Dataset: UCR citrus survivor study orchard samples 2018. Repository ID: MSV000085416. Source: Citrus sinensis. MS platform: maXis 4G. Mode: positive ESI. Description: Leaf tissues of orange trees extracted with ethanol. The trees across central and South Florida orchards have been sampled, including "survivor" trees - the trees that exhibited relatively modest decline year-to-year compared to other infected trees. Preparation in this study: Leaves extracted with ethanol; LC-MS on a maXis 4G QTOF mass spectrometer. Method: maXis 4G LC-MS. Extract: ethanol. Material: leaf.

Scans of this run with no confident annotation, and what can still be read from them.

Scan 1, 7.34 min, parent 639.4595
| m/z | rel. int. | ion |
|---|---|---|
| 81.0310 | 17 | C3H6NaO+ |
| 111.0415 | 13 | C4H8NaO2+ |
| 119.0846 | 1 |  |
| 121.1020 | 1 |  |
| 133.1010 | 1 |  |
| 135.1163 | 2 |  |
| 161.1330 | 2 |  |
| 163.1489 | 4 |  |
| 169.0839 | 6 | C7H14NaO3+ |
| 203.1777 | 1 |  |
| 243.1734 | 32 |  |
| 244.1732 | 4 |  |
| 261.1811 | 2 |  |
| 266.1493 | 1 |  |
| 267.0526 | 1 |  |
| 310.0742 | 1 |  |
| 310.1066 | 5 |  |
| 331.2251 | 100 | C19H32NaO3+ |
| 332.2292 | 21 |  |
| 333.2305 | 3 |  |
| 338.1040 | 6 |  |
| 339.1042 | 1 |  |
| 340.1153 | 1 |  |
| 363.2704 | 1 |  |
| 603.2506 | 2 |  |
| 604.2479 | 1 |  |
| 621.2601 | 1 |  |
| 622.2681 | 1 |  |
Which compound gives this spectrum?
Ion formula probably C38H64NaO6+.

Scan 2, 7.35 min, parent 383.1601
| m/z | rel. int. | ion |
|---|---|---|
| 117.0699 | 6 | C9H9+ |
| 131.0863 | 5 | C10H11+ |
| 133.0996 | 6 |  |
| 134.0604 | 90 | C8H8NO+ |
| 135.0623 | 8 |  |
| 145.0644 | 8 | C10H9O+ |
| 145.0989 | 4 |  |
| 147.1163 | 10 | C11H15+ |
| 152.0714 | 5 | C8H10NO2+ |
| 158.0405 | 4 |  |
| 159.0807 | 6 | C11H11O+ |
| 161.0969 | 54 | C11H13O+ |
| 183.1139 | 5 | C9H15N2O2+ |
| 185.0455 | 4 | C8H9O5+ |
| 185.1336 | 6 |  |
| 186.0545 | 16 | C11H8NO2+ |
| 187.0760 | 30 | C12H11O2+ |
| 188.0764 | 6 |  |
| 198.0919 | 4 | C13H12NO+ |
| 214.0892 | 5 |  |
| 218.1195 | 16 |  |
| 232.0986 | 100 |  |
| 233.1023 | 15 |  |
| 280.1339 | 7 | C18H18NO2+ |
| 313.1385 | 7 |  |
| 363.2677 | 17 |  |
| 381.2775 | 33 |  |
| 383.1591 | 11 | precursor |
What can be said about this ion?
Ion C21H23N2O5+, likely [M+H]+ of C21H22N2O5; structure open. This scan alone may not settle the call.

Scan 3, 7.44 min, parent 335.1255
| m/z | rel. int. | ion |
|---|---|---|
| 81.0698 | 10 | C6H9+ |
| 95.0854 | 9 | C7H11+ |
| 105.0701 | 2 | C8H9+ |
| 109.1010 | 7 | C8H13+ |
| 123.1174 | 6 | C9H15+ |
| 131.0849 | 1 | C10H11+ |
| 133.1022 | 2 | C10H13+ |
| 137.1328 | 3 |  |
| 143.0872 | 1 |  |
| 145.1020 | 2 | C11H13+ |
| 153.0970 | 1 |  |
| 159.1173 | 2 | C12H15+ |
| 163.1519 | 2 |  |
| 169.1009 | 1 | C13H13+ |
| 173.1321 | 1 | C13H17+ |
| 187.1502 | 1 |  |
| 189.1602 | 1 |  |
| 207.1023 | 1 | C12H15O3+ |
| 217.1617 | 2 |  |
| 241.1623 | 1 |  |
| 255.1477 | 1 |  |
| 314.1846 | 1 |  |
| 315.1738 | 1 |  |
| 315.2300 | 4 |  |
| 316.2367 | 3 |  |
| 333.1775 | 1 |  |
| 333.2436 | 17 |  |
| 335.1257 | 100 | precursor |
What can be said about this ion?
Ion C19H20NaO4+, likely [M+Na]+ of C19H20O4; structure open. Another ion of the same compound would help confirm this.

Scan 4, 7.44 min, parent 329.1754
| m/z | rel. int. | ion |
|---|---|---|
| 131.0480 | 8 |  |
| 141.0218 | 4 |  |
| 159.0361 | 7 |  |
| 187.0401 | 14 | C11H7O3+ |
| 189.0553 | 4 |  |
| 203.0363 | 4 |  |
| 211.0779 | 5 |  |
| 213.0508 | 5 |  |
| 217.0082 | 4 |  |
| 217.0500 | 100 | C12H9O4+ |
| 218.0549 | 13 |  |
| 227.0706 | 10 | C14H11O3+ |
| 239.0723 | 10 |  |
| 241.0488 | 6 |  |
| 243.0648 | 4 | C14H11O4+ loss of C6H14 |
| 245.0825 | 13 |  |
| 255.0644 | 4 |  |
| 259.0947 | 10 |  |
| 271.0948 | 24 |  |
| 273.1129 | 38 | C16H17O4+ loss of C4H8 |
| 274.1191 | 11 |  |
| 285.1139 | 15 |  |
| 297.1137 | 5 |  |
| 299.0920 | 6 |  |
| 308.0975 | 10 |  |
| 327.1583 | 58 |  |
| 327.2468 | 7 |  |
| 329.1752 | 60 | precursor |
What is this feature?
Ion C20H25O4+, likely [M+H]+ of C20H24O4; structure open. This scan alone may not settle the call.
Candidates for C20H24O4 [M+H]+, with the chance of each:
  COc1cc2ccc(=O)oc2cc1OCC=C(C)CCC=C(C)C (0.17)
  COc1cc2oc(=O)ccc2cc1OCC=C(C)CCC=C(C)C (0.13)
  COc1ccc2cc(OCC=C(C)CCC=C(C)C)c(=O)oc2c1 (0.04)
  other (0.66)

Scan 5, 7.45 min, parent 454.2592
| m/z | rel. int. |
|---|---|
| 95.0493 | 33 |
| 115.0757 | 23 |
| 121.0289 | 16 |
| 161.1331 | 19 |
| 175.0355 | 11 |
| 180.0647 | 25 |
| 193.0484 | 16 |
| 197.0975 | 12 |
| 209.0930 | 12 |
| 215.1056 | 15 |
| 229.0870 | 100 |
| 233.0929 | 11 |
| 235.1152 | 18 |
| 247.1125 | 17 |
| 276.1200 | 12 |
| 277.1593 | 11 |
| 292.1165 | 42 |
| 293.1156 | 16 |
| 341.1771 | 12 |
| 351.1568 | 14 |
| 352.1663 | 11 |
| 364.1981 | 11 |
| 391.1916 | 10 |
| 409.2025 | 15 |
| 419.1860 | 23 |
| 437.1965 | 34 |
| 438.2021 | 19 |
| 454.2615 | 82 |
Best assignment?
Ion formula probably C27H36NO5+.

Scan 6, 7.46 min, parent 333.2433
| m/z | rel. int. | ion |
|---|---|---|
| 79.0530 | 7 |  |
| 81.0700 | 32 | C6H9+ |
| 93.0705 | 7 | C7H9+ |
| 95.0861 | 33 | C7H11+ |
| 105.0697 | 3 | C8H9+ |
| 107.0852 | 8 | C8H11+ |
| 109.1012 | 26 | C8H13+ |
| 119.0856 | 9 | C9H11+ |
| 121.1019 | 9 | C9H13+ |
| 123.1173 | 21 | C9H15+ |
| 137.1337 | 14 |  |
| 145.1003 | 5 |  |
| 149.1344 | 4 |  |
| 151.1458 | 4 |  |
| 157.1008 | 6 | C12H13+ |
| 163.1493 | 5 |  |
| 171.1184 | 4 |  |
| 185.1356 | 7 |  |
| 217.1581 | 5 | C15H21O+ |
| 233.1591 | 4 |  |
| 245.1585 | 4 |  |
| 259.1715 | 4 |  |
| 263.1633 | 6 |  |
| 287.2359 | 4 |  |
| 308.0981 | 8 |  |
| 315.2324 | 11 | C21H31O2+ loss of H2O |
| 316.2359 | 6 |  |
| 333.2436 | 100 | precursor |
What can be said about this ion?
Ion C21H33O3+, likely [M+H]+ of C21H32O3; structure open.

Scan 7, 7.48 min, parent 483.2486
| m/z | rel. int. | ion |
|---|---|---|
| 79.0540 | 3 | C6H7+ |
| 81.0699 | 3 | C6H9+ |
| 95.0862 | 5 | C7H11+ |
| 109.1025 | 4 |  |
| 135.1181 | 2 |  |
| 148.9975 | 33 | C2H7NaO4P+ |
| 167.0079 | 3 | C2H9NaO5P+ |
| 196.1106 | 3 |  |
| 198.1311 | 2 |  |
| 200.1090 | 2 |  |
| 220.1096 | 2 |  |
| 223.0323 | 2 |  |
| 235.1307 | 2 | C12H20NaO3+ |
| 250.1657 | 2 |  |
| 251.0671 | 5 |  |
| 252.1433 | 2 |  |
| 259.0966 | 15 | C15H15O4+ |
| 266.1552 | 2 |  |
| 268.1708 | 6 |  |
| 269.1734 | 2 |  |
| 335.2562 | 14 | C19H36NaO3+ |
| 336.2611 | 5 |  |
| 357.2450 | 3 |  |
| 359.2586 | 3 |  |
| 426.2137 | 2 |  |
| 464.2634 | 2 |  |
| 467.2749 | 2 |  |
| 483.2480 | 100 | precursor |
Identity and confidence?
[M+Na]+ of C23H41O7P; a weak lead is CCC=CCC=CCC=CCCCCCCCC(=O)OCC(O)COP(=O)(O)OCC or something close to it. This scan alone may not settle the call.
Candidates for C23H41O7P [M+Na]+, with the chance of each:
  CCC=CCC=CCC=CCCCCCCCC(=O)OCC(O)COP(=O)(O)OCC (0.39)
  other (0.61)

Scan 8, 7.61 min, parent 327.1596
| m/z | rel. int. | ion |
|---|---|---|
| 133.0291 | 9 | C8H5O2+ |
| 137.0585 | 3 |  |
| 155.0858 | 3 |  |
| 165.0665 | 3 |  |
| 178.0275 | 11 |  |
| 183.0822 | 3 |  |
| 193.0500 | 100 | C10H9O4+ |
| 194.0535 | 14 |  |
| 195.0506 | 3 |  |
| 217.0516 | 3 |  |
| 225.0909 | 5 | C15H13O2+ |
| 229.0465 | 3 |  |
| 239.0706 | 11 | C15H11O3+ loss of C5H12O |
| 241.0501 | 10 | C14H9O4+ loss of C6H14 |
| 241.0888 | 5 |  |
| 242.0508 | 3 |  |
| 253.0871 | 3 |  |
| 254.0955 | 3 |  |
| 255.0701 | 5 |  |
| 257.0782 | 4 |  |
| 259.0994 | 5 |  |
| 271.0947 | 17 |  |
| 285.1129 | 7 | C17H17O4+ loss of C3H6 |
| 297.1115 | 13 | C18H17O4+ loss of C2H6 |
| 298.1154 | 6 |  |
| 302.6841 | 3 |  |
| 325.1315 | 7 |  |
| 327.1588 | 66 | precursor |
Which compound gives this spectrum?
Ion C20H23O4+, likely [M+H]+ of C20H22O4; structure open. This scan alone may not settle the call.
Candidates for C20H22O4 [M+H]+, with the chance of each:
  Dentatin, C=CC(C)(C)c1c2c(c(OC)c3ccc(=O)oc13)C=CC(C)(C)O2 (0.42)
  C=CC(C)(C)c1c(OC)c2c(c3ccc(=O)oc13)OC(C)(C)C=C2 (0.07)
  Dipetalin, COc1c2c(c3ccc(=O)oc3c1CC=C(C)C)OC(C)(C)C=C2 (0.04)
  other (0.47)

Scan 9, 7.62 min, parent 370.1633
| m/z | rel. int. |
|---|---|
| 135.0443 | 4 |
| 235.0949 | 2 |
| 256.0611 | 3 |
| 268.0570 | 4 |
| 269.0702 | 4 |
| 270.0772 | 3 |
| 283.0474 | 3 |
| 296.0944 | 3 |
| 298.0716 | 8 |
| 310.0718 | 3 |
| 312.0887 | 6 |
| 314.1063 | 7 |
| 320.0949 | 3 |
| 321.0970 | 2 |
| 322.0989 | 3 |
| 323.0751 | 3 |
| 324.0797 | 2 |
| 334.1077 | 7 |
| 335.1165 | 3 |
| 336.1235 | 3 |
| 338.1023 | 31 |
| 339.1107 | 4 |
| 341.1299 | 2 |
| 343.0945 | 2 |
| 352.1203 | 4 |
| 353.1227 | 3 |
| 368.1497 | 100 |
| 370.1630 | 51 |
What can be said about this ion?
Ion formula probably C19H25NNaO5+. Another ion of the same compound would help confirm this.

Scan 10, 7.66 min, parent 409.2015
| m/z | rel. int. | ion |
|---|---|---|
| 153.0181 | 51 | C7H5O4+ |
| 159.0418 | 6 |  |
| 171.0410 | 7 |  |
| 184.1140 | 17 |  |
| 189.0897 | 6 |  |
| 199.0756 | 7 | C13H11O2+ |
| 201.0548 | 8 | C12H9O3+ |
| 201.1308 | 11 |  |
| 206.1530 | 5 |  |
| 215.1110 | 9 |  |
| 227.0723 | 7 |  |
| 227.1058 | 7 |  |
| 229.0857 | 8 | C14H13O3+ |
| 255.0659 | 15 | C15H11O4+ |
| 265.1274 | 6 |  |
| 267.0661 | 24 | C16H11O4+ |
| 279.0632 | 8 |  |
| 285.0752 | 9 | C16H13O5+ |
| 297.0772 | 11 |  |
| 335.1277 | 50 | C21H19O4+ loss of C4H10O |
| 336.1318 | 17 |  |
| 341.1428 | 17 |  |
| 353.1396 | 100 | C21H21O5+ loss of C4H8 |
| 354.1089 | 6 |  |
| 354.1404 | 17 |  |
| 407.1697 | 7 |  |
| 407.2737 | 6 |  |
| 409.2021 | 82 | precursor |
Which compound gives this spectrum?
[M+H]+ of C25H28O5; a weak lead is Abyssinone V, CC(C)=CCc1cc(C2CC(=O)c3c(O)cc(O)cc3O2)cc(CC=C(C)C)c1O or something close to it.
Candidates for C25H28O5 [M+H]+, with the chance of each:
  Abyssinone V, CC(C)=CCc1cc(C2CC(=O)c3c(O)cc(O)cc3O2)cc(CC=C(C)C)c1O (0.36)
  CC(C)=CCc1cc(C2CC(=O)c3c(O)cc(O)cc3O2)cc2c1OC(C)(C)CC2 (0.05)
  other (0.59)

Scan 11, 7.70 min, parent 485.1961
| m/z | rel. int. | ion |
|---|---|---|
| 131.0495 | 20 | C9H7O+ |
| 159.0438 | 7 | C10H7O2+ |
| 160.0504 | 2 |  |
| 161.0587 | 2 |  |
| 175.0393 | 2 |  |
| 187.0394 | 2 |  |
| 189.0546 | 100 | C11H9O3+ |
| 190.0583 | 14 |  |
| 199.0395 | 2 |  |
| 203.0705 | 29 | C12H11O3+ |
| 204.0737 | 4 |  |
| 215.0698 | 3 |  |
| 217.0872 | 3 |  |
| 229.0862 | 7 | C14H13O3+ |
| 255.1020 | 13 | C16H15O3+ |
| 256.1046 | 3 |  |
| 259.0971 | 3 |  |
| 269.1177 | 7 | C17H17O3+ |
| 283.1341 | 29 | C18H19O3+ |
| 284.1381 | 5 |  |
| 295.1304 | 2 |  |
| 309.1477 | 6 | C20H21O3+ |
| 363.0876 | 8 | C21H15O6+ |
| 364.0912 | 3 |  |
| 377.1020 | 8 | C22H17O6+ |
| 391.1172 | 3 |  |
| 483.2458 | 4 |  |
| 485.1966 | 48 | precursor |
Identity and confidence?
Ion C30H29O6+, likely [M+H]+ of C30H28O6; structure open. Class: Coumarins and derivatives.

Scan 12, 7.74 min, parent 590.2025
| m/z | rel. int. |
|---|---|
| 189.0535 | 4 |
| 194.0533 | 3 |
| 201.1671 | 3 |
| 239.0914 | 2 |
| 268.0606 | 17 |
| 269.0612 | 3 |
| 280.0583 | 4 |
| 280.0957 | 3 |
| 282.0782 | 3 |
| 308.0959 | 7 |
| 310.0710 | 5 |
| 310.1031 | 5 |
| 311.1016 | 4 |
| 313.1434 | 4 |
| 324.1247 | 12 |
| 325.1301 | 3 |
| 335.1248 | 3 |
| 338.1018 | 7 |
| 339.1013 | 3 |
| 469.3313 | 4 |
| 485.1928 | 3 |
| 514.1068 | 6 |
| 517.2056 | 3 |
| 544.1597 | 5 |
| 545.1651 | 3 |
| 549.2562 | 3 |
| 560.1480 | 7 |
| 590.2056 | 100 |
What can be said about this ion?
Mass differences fit C2H6O to 544.1597. No formula scored well. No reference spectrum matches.

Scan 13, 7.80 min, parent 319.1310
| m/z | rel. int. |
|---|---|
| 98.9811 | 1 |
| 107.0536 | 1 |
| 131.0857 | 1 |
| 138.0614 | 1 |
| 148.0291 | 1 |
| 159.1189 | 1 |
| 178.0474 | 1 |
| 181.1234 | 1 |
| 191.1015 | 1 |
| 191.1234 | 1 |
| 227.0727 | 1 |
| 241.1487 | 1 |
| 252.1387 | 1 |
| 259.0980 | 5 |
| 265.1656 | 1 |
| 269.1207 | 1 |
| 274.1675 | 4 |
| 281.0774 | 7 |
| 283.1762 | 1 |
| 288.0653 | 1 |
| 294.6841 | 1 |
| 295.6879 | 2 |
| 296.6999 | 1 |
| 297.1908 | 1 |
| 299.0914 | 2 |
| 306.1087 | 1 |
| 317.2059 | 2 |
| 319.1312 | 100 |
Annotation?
Ion formula probably C19H20NaO3+. Another ion of the same compound would help confirm this.

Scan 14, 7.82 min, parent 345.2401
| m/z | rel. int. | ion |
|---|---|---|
| 81.0306 | 75 | C3H6NaO+ |
| 81.0696 | 6 | C6H9+ |
| 82.0344 | 5 |  |
| 93.0682 | 2 |  |
| 95.0845 | 6 |  |
| 105.0683 | 2 |  |
| 107.0848 | 16 | C8H11+ |
| 109.1034 | 2 |  |
| 119.0848 | 5 | C9H11+ |
| 121.1005 | 2 |  |
| 125.0578 | 90 | C5H10NaO2+ |
| 126.0616 | 4 |  |
| 133.1006 | 4 |  |
| 135.1163 | 2 |  |
| 143.0684 | 6 | C5H12NaO3+ |
| 147.1172 | 6 | C11H15+ |
| 161.1299 | 2 |  |
| 163.1472 | 12 |  |
| 175.1491 | 2 |  |
| 183.1006 | 5 |  |
| 203.1803 | 8 | C15H23+ |
| 229.0867 | 1 |  |
| 243.1280 | 2 |  |
| 243.1719 | 100 | C15H24NaO+ |
| 244.1751 | 14 |  |
| 261.1837 | 5 |  |
| 343.2235 | 10 |  |
| 345.2401 | 37 | precursor |
Best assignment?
Ion C20H34NaO3+, likely [M+Na]+ of C20H34O3; structure open.
Candidates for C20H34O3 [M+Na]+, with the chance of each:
  CC(C)CC(=O)OC1CC2(C)OC(C)(C)C1CC1C(C)CCC12 (0.11)
  CC1=CCC2(C)CCC(O)(C(C)C)C2C(OC(=O)CC(C)C)C1 (0.05)
  CCC(C)C(=O)OC(C)(C)C12CC3CC(C1)C(C(C)(C)O)(C3)C2 (0.04)
  other (0.80)

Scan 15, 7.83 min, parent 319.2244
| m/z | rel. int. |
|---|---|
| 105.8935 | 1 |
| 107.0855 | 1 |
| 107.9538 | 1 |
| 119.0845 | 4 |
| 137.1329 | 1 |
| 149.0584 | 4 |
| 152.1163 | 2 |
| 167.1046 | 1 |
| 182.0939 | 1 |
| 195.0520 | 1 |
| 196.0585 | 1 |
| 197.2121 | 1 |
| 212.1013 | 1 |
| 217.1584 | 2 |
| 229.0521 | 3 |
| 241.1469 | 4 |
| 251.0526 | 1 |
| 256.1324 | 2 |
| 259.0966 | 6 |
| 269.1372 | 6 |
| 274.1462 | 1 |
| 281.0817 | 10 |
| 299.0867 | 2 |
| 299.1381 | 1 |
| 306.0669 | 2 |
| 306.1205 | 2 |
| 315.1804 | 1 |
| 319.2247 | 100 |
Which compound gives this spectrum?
The ion is C18H32NaO3+. Another ion of the same compound would help confirm this.

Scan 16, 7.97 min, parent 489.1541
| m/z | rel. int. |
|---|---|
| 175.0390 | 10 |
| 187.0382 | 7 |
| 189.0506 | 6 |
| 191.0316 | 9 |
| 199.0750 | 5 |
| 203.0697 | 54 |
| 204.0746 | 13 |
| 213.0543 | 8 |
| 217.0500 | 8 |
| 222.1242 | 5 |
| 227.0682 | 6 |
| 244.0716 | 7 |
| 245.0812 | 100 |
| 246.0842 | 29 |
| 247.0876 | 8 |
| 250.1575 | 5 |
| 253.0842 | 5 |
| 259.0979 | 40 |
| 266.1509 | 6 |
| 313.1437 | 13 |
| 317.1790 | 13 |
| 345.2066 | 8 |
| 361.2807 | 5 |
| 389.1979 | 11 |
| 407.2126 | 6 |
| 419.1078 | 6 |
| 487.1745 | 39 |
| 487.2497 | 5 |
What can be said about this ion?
The ion is C28H25O8+. This scan alone may not settle the call.

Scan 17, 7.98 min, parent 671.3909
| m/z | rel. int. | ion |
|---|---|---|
| 81.0309 | 8 |  |
| 114.0664 | 1 |  |
| 116.0693 | 1 |  |
| 125.0578 | 6 |  |
| 161.1325 | 1 |  |
| 163.1477 | 2 |  |
| 164.1553 | 1 |  |
| 203.1779 | 2 |  |
| 243.1720 | 9 |  |
| 244.1747 | 3 |  |
| 245.0774 | 2 |  |
| 254.1214 | 1 |  |
| 257.0858 | 2 |  |
| 261.1858 | 1 |  |
| 284.1643 | 1 |  |
| 285.1151 | 1 |  |
| 313.1406 | 1 |  |
| 327.1600 | 5 |  |
| 328.1645 | 1 |  |
| 343.2255 | 9 |  |
| 344.2289 | 2 |  |
| 345.2415 | 18 | C20H31N3O2+• |
| 346.2415 | 9 |  |
| 349.1413 | 100 | C18H17N6O2+ |
| 350.1459 | 14 |  |
| 351.1435 | 2 |  |
| 367.1528 | 1 |  |
| 668.3157 | 1 |  |
What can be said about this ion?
Ion formula probably C38H51N6O5+. This scan alone may not settle the call.

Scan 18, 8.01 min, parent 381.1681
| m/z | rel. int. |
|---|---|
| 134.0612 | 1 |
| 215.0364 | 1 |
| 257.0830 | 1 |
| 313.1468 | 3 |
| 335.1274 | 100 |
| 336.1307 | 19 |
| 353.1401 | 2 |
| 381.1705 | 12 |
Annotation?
The ion is C21H26NaO5+. Another ion of the same compound would help confirm this.

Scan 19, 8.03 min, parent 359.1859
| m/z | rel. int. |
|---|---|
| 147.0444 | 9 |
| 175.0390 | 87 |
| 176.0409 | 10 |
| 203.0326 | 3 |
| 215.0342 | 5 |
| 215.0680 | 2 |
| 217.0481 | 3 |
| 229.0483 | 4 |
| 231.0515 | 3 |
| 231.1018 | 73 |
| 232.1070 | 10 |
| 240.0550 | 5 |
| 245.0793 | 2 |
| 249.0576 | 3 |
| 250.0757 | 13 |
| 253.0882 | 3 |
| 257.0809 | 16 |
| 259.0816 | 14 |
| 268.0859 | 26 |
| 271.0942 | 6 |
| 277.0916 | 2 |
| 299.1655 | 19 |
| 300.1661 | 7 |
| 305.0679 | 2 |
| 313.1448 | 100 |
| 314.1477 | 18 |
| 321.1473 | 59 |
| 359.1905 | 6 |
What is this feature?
Ion C21H27O5+, likely [M+H]+ of C21H26O5; structure open.
